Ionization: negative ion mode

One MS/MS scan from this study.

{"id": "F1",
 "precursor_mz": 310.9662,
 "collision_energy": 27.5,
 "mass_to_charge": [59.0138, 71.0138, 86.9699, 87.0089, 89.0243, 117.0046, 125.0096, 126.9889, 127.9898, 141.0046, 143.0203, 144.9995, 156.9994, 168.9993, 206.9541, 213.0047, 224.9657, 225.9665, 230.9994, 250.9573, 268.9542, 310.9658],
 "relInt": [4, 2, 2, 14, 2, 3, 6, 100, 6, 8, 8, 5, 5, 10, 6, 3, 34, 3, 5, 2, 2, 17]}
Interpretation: Neutral losses: C3H2O3 to 224.9657. Fragments with one fitting formula: 87.0089 C3H3O3-. No formula scored well. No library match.
